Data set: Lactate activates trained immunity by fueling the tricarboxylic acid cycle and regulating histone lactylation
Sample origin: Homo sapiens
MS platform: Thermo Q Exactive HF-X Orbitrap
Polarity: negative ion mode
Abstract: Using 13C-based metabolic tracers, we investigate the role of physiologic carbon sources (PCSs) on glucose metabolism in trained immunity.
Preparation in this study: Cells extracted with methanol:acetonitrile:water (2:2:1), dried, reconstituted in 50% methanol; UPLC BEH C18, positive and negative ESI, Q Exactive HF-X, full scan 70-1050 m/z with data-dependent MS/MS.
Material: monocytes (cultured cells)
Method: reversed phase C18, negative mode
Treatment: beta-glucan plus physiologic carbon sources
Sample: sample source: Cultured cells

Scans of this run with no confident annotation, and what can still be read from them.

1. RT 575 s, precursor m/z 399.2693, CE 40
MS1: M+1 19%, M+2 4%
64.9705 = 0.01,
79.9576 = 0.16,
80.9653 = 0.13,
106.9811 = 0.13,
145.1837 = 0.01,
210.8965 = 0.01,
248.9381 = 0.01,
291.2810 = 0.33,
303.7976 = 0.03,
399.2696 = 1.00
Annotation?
Ranked ion formulas (unconfirmed): C21H39N2O3S-, score 0.39.

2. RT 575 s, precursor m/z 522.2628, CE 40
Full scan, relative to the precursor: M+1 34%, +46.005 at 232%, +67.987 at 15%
59.0139 = 0.09 (C2H3O2-),
76.9654 = 0.10,
78.9592 = 0.95 (O3P-),
140.0125 = 0.30 (C2H7NO4P-),
152.9965 = 0.11 (C3H6O5P-),
196.0384 = 0.50 (C5H11NO5P-),
208.9808 = 0.10,
214.0493 = 0.15 (C5H13NO6P-),
227.1810 = 0.15 (C17H23-),
281.2280 = 1.00,
303.7978 = 0.17,
306.3716 = 0.10,
325.2183 = 0.70,
522.2630 = 0.60 (precursor)
Identity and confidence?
Ion formula probably C27H41NO7P-.

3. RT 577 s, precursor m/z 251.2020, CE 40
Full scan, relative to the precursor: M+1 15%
59.0138 = 0.01 (C2H3O2-),
233.1917 = 0.01 (C16H25O-),
251.2021 = 1.00 (precursor)
Identity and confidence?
Tentatively the lipid FA 16:2 (C16H28O2, [M-H]-).

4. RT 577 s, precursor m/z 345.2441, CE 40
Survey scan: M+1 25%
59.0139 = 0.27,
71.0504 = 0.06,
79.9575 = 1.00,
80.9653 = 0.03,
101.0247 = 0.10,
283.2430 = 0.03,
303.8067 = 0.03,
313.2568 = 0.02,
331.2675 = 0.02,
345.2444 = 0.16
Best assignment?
The ion is C22H33O3-. This scan alone may not settle the call. Much of the strong signal is not assigned to this ion.

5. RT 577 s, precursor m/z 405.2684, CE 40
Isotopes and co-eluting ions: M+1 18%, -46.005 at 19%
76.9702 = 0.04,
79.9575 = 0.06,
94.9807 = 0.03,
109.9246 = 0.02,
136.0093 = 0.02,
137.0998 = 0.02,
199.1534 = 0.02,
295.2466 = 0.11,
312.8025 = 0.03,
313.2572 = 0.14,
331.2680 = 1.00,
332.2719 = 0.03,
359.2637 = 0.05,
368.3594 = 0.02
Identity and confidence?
Ion formula probably C24H37O5-. Another ion of the same compound would help confirm this. Much of the strong signal is not assigned to this ion.

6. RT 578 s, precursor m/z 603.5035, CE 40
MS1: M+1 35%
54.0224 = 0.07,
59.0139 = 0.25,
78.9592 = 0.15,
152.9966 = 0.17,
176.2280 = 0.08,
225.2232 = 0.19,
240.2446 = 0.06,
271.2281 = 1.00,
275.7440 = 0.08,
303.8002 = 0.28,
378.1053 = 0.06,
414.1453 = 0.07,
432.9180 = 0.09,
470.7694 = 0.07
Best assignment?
Ranked ion formulas (unconfirmed): C38H67O5-, score 0.15.

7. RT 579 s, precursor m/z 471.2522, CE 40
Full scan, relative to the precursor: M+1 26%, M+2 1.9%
59.0139 = 0.05 (C2H3O2-),
78.9593 = 0.08 (O3P-),
81.9024 = 0.03,
110.9857 = 0.05 (CH4O4P-),
152.9639 = 0.03,
185.0218 = 0.06 (C4H10O6P-),
259.2440 = 0.07 (C19H31-),
290.8951 = 0.03,
303.2334 = 1.00 (C20H31O2-),
303.8046 = 0.06,
316.8886 = 0.03,
393.2341 = 0.03,
425.2619 = 0.04,
471.2544 = 0.06 (precursor)
What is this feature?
Ion formula probably C24H40O7P-. Another ion of the same compound would help confirm this.

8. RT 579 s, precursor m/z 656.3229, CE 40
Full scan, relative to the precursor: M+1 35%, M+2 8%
59.0139 = 0.11 (C2H3O2-),
78.9592 = 1.00 (O3P-),
96.9698 = 0.08 (H2O4P-),
140.0123 = 0.08 (C2H7NO4P-),
152.9963 = 0.87 (C3H6O5P-),
196.0385 = 0.19 (C5H11NO5P-),
238.0490 = 0.19 (C7H13NO6P-),
268.0595 = 0.14 (C8H15NO7P-),
283.2436 = 0.23 (C21H31-),
327.2336 = 0.75,
524.2791 = 0.38 (C27H43NO7P-),
566.2907 = 0.80 (C29H45NO8P-),
638.3134 = 0.13 (C32H49NO10P-),
656.3236 = 0.91 (precursor)
What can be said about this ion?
Ion formula probably C32H51NO11P-.

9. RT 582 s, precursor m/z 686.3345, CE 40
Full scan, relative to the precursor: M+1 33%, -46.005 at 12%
59.0137 = 0.09 (C2H3O2-),
78.9592 = 0.79 (O3P-),
140.0120 = 0.14 (C2H7NO4P-),
152.9962 = 0.48 (C3H6O5P-),
196.0385 = 0.44 (C5H11NO5P-),
214.0491 = 0.11 (C5H13NO6P-),
268.0597 = 0.19 (C8H15NO7P-),
279.2332 = 0.08 (C18H31O2-),
283.2436 = 0.10 (C21H31-),
327.2337 = 0.24,
367.6512 = 0.07,
524.2787 = 1.00 (C27H43NO7P-),
577.8163 = 0.08,
686.3345 = 0.66 (precursor)
Which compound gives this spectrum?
Ion formula probably C33H53NO12P-.

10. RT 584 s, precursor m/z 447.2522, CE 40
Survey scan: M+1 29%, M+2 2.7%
78.9592 = 0.12 (O3P-),
110.9856 = 0.11 (CH4O4P-),
167.0120 = 0.11 (C4H8O5P-),
185.0224 = 0.04,
279.2335 = 1.00 (C18H31O2-),
280.2373 = 0.02,
447.2525 = 0.18 (precursor)
Identity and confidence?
[M-H]- of C22H41O7P; a weak lead is CCCCCC=CCC=CCCCCCCCC(=O)OCC(O)COP(=O)(O)OC or something close to it.
Possible structures for C22H41O7P [M-H]- (probability): CCCCCC=CCC=CCCCCCCCC(=O)OCC(O)COP(=O)(O)OC, p=55% | CCCCCC=CCC=CCCCCCCCC(=O)OC(CO)COP(=O)(O)OC (in silico), p=6% | other, p=39%

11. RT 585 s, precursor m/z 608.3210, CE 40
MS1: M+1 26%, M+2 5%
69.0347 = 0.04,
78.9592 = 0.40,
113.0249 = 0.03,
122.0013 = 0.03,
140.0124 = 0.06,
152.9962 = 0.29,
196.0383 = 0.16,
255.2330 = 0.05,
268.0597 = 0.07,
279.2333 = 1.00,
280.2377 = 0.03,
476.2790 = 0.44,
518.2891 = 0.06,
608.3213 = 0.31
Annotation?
Precursor loses C5H8O4 to 476.2790. Ranked ion formulas (unconfirmed): C28H51NO11P-, score 0.62. The first would be C28H52NO11P as [M-H]-. If C28H51NO11P-: main product ions: 518.2891 C25H45NO8P-, 476.2790 C23H43NO7P-, 279.2333 C18H31O2-, 268.0597 C8H15NO7P-, 255.2330 C16H31O2-, 196.0383 C5H11NO5P-, 152.9962 C3H6O5P-, 140.0124 C2H7NO4P-, 78.9592 O3P-, 69.0347 C4H5O-.

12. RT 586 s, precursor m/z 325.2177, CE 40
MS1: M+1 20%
59.0139 = 0.18 (C2H3O2-),
107.0870 = 0.08 (C8H11-),
121.1027 = 0.08 (C9H13-),
133.1026 = 0.09 (C10H13-),
135.1186 = 0.07 (C10H15-),
147.1185 = 0.05 (C11H15-),
161.1341 = 0.06 (C12H17-),
175.1503 = 0.06 (C13H19-),
183.0125 = 0.09,
189.1654 = 0.05 (C14H21-),
227.1810 = 0.16 (C17H23-),
281.2278 = 1.00 (C21H29-),
303.8044 = 0.05,
325.2178 = 0.42 (precursor)
What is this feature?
Ion C22H29O2-, likely [M-H]- of C22H30O2; structure open.

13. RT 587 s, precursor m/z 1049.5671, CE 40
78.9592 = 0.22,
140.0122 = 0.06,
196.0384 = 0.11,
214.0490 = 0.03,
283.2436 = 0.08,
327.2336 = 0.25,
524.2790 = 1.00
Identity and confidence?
Ion formula probably C54H87N2O14P2-. Much of the strong signal is not assigned to this ion.

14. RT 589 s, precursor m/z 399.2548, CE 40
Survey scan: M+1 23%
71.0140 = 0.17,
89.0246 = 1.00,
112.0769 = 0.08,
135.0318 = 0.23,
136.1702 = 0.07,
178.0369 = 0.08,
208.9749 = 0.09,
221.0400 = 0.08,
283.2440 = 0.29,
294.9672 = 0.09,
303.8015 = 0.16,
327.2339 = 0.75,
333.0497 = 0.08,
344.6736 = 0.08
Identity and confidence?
Unassigned.

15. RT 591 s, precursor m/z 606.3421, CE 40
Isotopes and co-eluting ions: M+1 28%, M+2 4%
78.9592 = 0.45 (O3P-),
96.9698 = 0.05 (H2O4P-),
152.9964 = 1.00 (C3H6O5P-),
281.2491 = 0.11 (C18H33O2-),
324.0861 = 0.09,
606.3430 = 0.33 (precursor)
Annotation?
[M-H]- of C29H54NO10P; a weak lead is CCCCCCC=CCCCCCCCC(=O)OCC(O)COP(=O)(O)OCC(NC(=O)CCCCCC)C(=O)O or something close to it.
